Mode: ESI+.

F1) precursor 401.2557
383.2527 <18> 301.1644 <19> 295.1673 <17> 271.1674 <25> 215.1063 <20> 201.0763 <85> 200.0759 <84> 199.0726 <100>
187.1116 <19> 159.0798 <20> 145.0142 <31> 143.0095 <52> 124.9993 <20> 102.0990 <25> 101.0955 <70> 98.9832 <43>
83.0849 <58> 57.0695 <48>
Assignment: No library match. Formula: undetermined. By mass alone: 101.0955 C6H13O+, 83.0849 C6H11+, 57.0695 C4H9+. Eluted at 9.6 min.

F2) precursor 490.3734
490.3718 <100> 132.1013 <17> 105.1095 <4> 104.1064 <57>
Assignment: [M+H]+ of C26H51NO7; probably LDGCC 16:0, CCCCCCCCCCCCCCCC(=O)OCC(O)COC(OCC[N+](C)(C)C)C(=O)[O-] or a near isomer. Confidence 0.84. Eluted at 9.2 min.
Assigned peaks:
104.1064 C5H14NO+
132.1013 C6H14NO2+
490.3718 precursor
Structure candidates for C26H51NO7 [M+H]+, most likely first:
0.84 LDGCC 16:0, CCCCCCCCCCCCCCCC(=O)OCC(O)COC(OCC[N+](C)(C)C)C(=O)[O-]
0.16 other

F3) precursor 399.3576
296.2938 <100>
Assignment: Ion C23H47N2O3+, likely [M+H]+ of C23H46N2O3; structure open. Likely class: Carboxylic acids and derivatives. A better scan would help confirm this. Confidence 0.83. Eluted at 9.2 min.
Assigned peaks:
296.2938 C19H38NO+
Structure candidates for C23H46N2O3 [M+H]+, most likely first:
0.32 pendecamaine, CCCCCCCCCCCCCCCC(=O)NCCC[N+](C)(C)CC(=O)[O-]
0.68 other

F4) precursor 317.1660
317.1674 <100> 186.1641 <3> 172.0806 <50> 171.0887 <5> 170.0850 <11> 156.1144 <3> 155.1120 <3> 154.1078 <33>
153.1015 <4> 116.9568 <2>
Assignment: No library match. Formula: undetermined. By mass alone: 154.1078 C6H12N5+, 153.1015 C8H13N2O+. Eluted at 9.3 min.

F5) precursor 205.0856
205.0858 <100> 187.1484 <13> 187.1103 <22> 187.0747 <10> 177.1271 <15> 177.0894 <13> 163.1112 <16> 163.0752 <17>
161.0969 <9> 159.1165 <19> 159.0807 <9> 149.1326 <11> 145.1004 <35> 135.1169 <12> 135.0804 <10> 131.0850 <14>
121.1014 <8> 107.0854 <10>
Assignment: Ion formula C12H13O3+; adduct and structure open. Possibly formed in the source. Eluted at 9.7 min.

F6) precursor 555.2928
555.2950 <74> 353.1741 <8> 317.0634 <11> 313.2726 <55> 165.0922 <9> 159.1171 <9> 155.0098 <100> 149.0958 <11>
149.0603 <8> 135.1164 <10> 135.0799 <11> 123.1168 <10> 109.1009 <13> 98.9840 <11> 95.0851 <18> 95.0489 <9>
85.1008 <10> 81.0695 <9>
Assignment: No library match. Formula: undetermined. By mass alone: 149.0958 C10H13O+, 135.1164 C10H15+, 135.0799 C9H11O+, 109.1009 C8H13+, 95.0851 C7H11+, 95.0489 C6H7O+, 85.1008 C6H13+, 81.0695 C6H9+. Eluted at 9.5 min.

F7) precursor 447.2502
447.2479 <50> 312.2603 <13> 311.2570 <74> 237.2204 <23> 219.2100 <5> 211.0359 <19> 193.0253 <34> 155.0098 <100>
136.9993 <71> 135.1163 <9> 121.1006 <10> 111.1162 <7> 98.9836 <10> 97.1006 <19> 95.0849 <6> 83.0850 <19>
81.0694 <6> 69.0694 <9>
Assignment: Ion formula probably C22H40O7P+. A better scan would help confirm this. Confidence 0.76. Eluted at 9.9 min.
Assigned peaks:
69.0694 C5H9+
81.0694 C6H9+
83.0850 C6H11+
95.0849 C7H11+
97.1006 C7H13+
98.9836 H4O4P+
111.1162 C8H15+
121.1006 C9H13+
135.1163 C10H15+
136.9993 C3H6O4P+
155.0098 C3H8O5P+
193.0253 C6H10O5P+
211.0359 C6H12O6P+
219.2100 C16H27+
237.2204 C16H29O+
311.2570 C19H35O3+
447.2479 precursor

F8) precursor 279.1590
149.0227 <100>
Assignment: [M+H]+ of C16H22O4; a weak lead is Dibutyl phthalate, CCCCOC(=O)c1ccccc1C(=O)OCCCC or something close to it. Likely class: Benzene and substituted derivatives. Confidence 0.50. Eluted at 9.7 min.
Assigned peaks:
149.0227 C8H5O3+
Structure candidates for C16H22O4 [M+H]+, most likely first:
0.50 Dibutyl phthalate, CCCCOC(=O)c1ccccc1C(=O)OCCCC
0.17 Diisobutyl phthalate, CC(C)COC(=O)c1ccccc1C(=O)OCC(C)C
0.33 other

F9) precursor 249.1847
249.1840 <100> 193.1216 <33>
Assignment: Ion C16H25O2+, likely [M+H]+ of C16H24O2; structure open. Confidence 0.78. Eluted at 9.4 min.
Assigned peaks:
193.1216 C12H17O2+ loss of C4H8
249.1840 precursor
Structure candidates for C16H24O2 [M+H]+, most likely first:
0.33 3',5'-Bis(tert-butyl)-4'-hydroxyacetophenone, CC(=O)c1cc(C(C)(C)C)c(O)c(C(C)(C)C)c1
0.67 other

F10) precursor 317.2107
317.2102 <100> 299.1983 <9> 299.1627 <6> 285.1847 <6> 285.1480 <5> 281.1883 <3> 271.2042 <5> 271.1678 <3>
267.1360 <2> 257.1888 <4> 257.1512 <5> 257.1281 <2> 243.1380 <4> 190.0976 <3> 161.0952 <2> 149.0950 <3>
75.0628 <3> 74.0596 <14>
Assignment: Ion C20H29O3+, likely [M+H]+ of C20H28O3; structure open. Confidence 0.72. Eluted at 9.2 min.
Assigned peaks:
149.0950 C10H13O+
161.0952 C11H13O+
190.0976 C12H14O2+•
257.1888 C18H25O+ loss of C2H4O2
271.1678 C18H23O2+ loss of C2H6O
271.2042 C19H27O+ loss of CH2O2
281.1883 C20H25O+ loss of 2 H2O
299.1983 C20H27O2+ loss of H2O
317.2102 precursor

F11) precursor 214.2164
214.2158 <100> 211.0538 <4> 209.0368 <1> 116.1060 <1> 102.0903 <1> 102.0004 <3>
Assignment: Ion formula C13H28NO+; adduct and structure open. A better scan would help confirm this. Eluted at 9.4 min.

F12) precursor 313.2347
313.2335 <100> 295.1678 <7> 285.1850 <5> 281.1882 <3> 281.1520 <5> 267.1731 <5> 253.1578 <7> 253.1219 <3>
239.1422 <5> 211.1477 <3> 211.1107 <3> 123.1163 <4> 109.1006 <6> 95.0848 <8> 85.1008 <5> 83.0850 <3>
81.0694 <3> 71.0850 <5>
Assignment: Ion formula probably C16H34NaO4+. Another ion of the same compound would help confirm this. Eluted at 9.5 min.

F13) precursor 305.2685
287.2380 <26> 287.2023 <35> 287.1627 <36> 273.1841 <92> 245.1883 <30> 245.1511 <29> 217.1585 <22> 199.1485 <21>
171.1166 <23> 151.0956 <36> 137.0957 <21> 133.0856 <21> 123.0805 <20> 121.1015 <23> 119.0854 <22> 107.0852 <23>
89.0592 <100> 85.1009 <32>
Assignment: Ion formula C17H37O4+; adduct and structure open. A better scan would help confirm this. Eluted at 9.8 min.

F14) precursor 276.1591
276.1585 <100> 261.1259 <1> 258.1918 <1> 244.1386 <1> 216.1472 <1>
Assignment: Ion formula C16H22NO3+; adduct and structure open. A better scan would help confirm this. Eluted at 9.1 min.

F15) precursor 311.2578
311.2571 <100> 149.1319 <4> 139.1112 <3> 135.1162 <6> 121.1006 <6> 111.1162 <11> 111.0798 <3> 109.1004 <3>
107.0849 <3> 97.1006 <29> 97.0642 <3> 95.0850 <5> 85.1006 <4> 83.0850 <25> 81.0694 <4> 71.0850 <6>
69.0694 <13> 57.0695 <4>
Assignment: Ion C19H35O3+, likely [M+H-H2O]+ of C19H36O4; structure open. Likely class: Glycerolipids. Confidence 0.87. Eluted at 9.7 min.
Assigned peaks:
57.0695 C4H9+
69.0694 C5H9+
71.0850 C5H11+
81.0694 C6H9+
83.0850 C6H11+
85.1006 C6H13+
95.0850 C7H11+
97.0642 C6H9O+
97.1006 C7H13+
107.0849 C8H11+
109.1004 C8H13+
111.0798 C7H11O+
111.1162 C8H15+
121.1006 C9H13+
135.1162 C10H15+
139.1112 C9H15O+
149.1319 C11H17+
311.2571 precursor

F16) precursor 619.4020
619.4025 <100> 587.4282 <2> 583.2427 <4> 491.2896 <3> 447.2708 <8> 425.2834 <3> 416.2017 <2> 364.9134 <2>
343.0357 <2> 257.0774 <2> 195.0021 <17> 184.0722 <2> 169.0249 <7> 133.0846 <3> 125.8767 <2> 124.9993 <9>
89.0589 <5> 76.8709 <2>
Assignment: Ion formula C30H60NaO11+; adduct and structure open. Another ion of the same compound would help confirm this. Eluted at 9.8 min.

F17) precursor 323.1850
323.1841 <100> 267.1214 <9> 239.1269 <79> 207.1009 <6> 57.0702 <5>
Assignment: Ion formula probably C18H27O5+. Confidence 0.80. Eluted at 9.7 min.
Assigned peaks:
57.0702 C4H9+
207.1009 C12H15O3+
239.1269 C13H19O4+ loss of C5H8O
267.1214 C14H19O5+ loss of C4H8
323.1841 precursor
Structure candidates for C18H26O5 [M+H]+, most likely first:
0.06 C=C1CC2(COC(=O)C(C)(C)C)CC1C(=O)CC2CC(=O)OC
0.04 COC(=O)CCCC=CCC1=CC(OC2CCCCO2)CC1=O
0.90 other

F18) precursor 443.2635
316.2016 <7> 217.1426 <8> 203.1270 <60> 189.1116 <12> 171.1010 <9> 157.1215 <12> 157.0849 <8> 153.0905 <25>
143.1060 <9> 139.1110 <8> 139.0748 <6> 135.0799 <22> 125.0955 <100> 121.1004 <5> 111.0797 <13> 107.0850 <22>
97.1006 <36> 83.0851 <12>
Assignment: Ion C23H39O8+, likely [M+H]+ of C23H38O8; structure open. Confidence 0.73. Eluted at 9.1 min.
Assigned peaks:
83.0851 C6H11+
97.1006 C7H13+
107.0850 C8H11+
111.0797 C7H11O+
121.1004 C9H13+
125.0955 C8H13O+
135.0799 C9H11O+
139.0748 C8H11O2+
139.1110 C9H15O+
143.1060 C8H15O2+
153.0905 C9H13O2+
157.0849 C8H13O3+
157.1215 C9H17O2+
171.1010 C9H15O3+
189.1116 C9H17O4+
203.1270 C10H19O4+
217.1426 C11H21O4+

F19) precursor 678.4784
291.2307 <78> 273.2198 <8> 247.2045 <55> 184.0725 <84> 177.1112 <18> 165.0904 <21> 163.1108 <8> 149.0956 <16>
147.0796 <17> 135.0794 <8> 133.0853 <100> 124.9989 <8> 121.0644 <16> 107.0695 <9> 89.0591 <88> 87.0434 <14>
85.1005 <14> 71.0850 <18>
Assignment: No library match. Formula: undetermined. By mass alone: 165.0904 C10H13O2+, 163.1108 C11H15O+, 149.0956 C10H13O+, 135.0794 C9H11O+, 133.0853 C6H13O3+, 121.0644 C8H9O+, 107.0695 C4H11O3+, 89.0591 C4H9O2+, 87.0434 C4H7O2+, 85.1005 C6H13+, 71.0850 C5H11+. Often a marker: 133.0853 (polyethylene glycol unit), 89.0591 (polyethylene glycol unit); isomers are possible. Eluted at 9.9 min.

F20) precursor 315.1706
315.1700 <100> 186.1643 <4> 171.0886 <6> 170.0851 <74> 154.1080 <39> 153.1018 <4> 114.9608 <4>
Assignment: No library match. Formula: undetermined. By mass alone: 154.1080 C6H12N5+, 153.1018 C8H13N2O+. Eluted at 9.3 min.

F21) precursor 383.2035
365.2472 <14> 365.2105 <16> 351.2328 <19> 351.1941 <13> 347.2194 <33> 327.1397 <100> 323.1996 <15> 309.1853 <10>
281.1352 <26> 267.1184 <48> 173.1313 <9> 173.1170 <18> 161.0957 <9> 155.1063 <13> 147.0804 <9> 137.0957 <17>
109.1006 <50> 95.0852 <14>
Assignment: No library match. Candidate ion formulas, none certain: C24H31O2S+, score 0.71; C18H32NaO7+, score 0.13. If C24H31O2S+: peaks explained: 327.1397 C20H23O2S+, 323.1996 C22H27O2+, 281.1352 C19H21S+, 267.1184 C18H19S+, 173.1313 C13H17+, 161.0957 C11H13O+, 155.1063 C9H15O2+, 147.0804 C10H11O+, 137.0957 C9H13O+, 109.1006 C8H13+, 95.0852 C7H11+. Neutral losses: C4H8 to 327.1397. Eluted at 9.7 min.

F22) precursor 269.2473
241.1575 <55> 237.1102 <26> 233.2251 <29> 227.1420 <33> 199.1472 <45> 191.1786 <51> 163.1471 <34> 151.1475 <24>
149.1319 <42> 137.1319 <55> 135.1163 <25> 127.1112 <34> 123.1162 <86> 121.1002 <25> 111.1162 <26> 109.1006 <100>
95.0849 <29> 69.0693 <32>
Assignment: Ion C17H33O2+, likely [M+H]+ of C17H32O2; structure open. Confidence 0.80. Eluted at 9.7 min.
Assigned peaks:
69.0693 C5H9+
95.0849 C7H11+
109.1006 C8H13+
111.1162 C8H15+
121.1002 C9H13+
123.1162 C9H15+
127.1112 C8H15O+
135.1163 C10H15+
137.1319 C10H17+
151.1475 C11H19+
191.1786 C14H23+ loss of C3H10O2
233.2251 C17H29+ loss of 2 H2O
Structure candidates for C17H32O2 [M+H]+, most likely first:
0.12 CC(O)CC1C(C)(O)CCC2C(C)(C)CCCC21C
0.03 CC1CC(C)(C)C2CCC(C)(O)C(CCO)C2(C)C1
0.85 other

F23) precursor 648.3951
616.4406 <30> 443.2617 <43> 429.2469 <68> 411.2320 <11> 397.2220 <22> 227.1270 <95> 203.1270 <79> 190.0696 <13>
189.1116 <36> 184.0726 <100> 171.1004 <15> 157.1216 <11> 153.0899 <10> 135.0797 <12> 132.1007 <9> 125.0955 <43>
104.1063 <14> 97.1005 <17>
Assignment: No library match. Formula: undetermined. By mass alone: 171.1004 C9H15O3+, 157.1216 C9H17O2+, 135.0797 C9H11O+, 125.0955 C8H13O+, 104.1063 C5H14NO+, 97.1005 C7H13+. Eluted at 9.7 min.

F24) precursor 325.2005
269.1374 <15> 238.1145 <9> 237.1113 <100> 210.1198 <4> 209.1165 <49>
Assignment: Ion C18H29O5+, likely [M+H]+ of C18H28O5; structure open. Confidence 0.82. Eluted at 9.1 min.
Assigned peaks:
209.1165 C12H17O3+
237.1113 C13H17O4+ loss of C5H12O
269.1374 C14H21O5+ loss of C4H8

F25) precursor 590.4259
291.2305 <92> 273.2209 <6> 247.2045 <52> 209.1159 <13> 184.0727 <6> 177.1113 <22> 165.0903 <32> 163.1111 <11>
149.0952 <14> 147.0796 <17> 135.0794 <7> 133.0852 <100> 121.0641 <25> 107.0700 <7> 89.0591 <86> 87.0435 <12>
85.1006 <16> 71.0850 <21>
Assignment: [M+NH4]+ of C31H56O9; a weak lead is CCCCCCCCCc1ccc(OCCOCCOCCOCCOCCOCCOCCOCCO)cc1 or something close to it. Likely class: Phenol ethers. Confidence 0.52. Eluted at 9.9 min.
Assigned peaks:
71.0850 C5H11+
85.1006 C6H13+
87.0435 C4H7O2+
107.0700 C4H11O3+
121.0641 C8H9O+
135.0794 C9H11O+
147.0796 C10H11O+
149.0952 C10H13O+
163.1111 C11H15O+
165.0903 C10H13O2+
209.1159 C12H17O3+
247.2045 C17H27O+
273.2209 C19H29O+
291.2305 C19H31O2+
Structure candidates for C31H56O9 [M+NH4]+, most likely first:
0.30 CCCCCCCCCc1ccc(OCCOCCOCCOCCOCCOCCOCCOCCO)cc1
0.20 CCCCCCC(C)(C)c1ccc(OCCOCCOCCOCCOCCOCCOCCOCCO)cc1
0.50 other

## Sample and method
Source given for the study: environmental samples
Mass spectrometer: LTQ Orbitrap Elite
Material: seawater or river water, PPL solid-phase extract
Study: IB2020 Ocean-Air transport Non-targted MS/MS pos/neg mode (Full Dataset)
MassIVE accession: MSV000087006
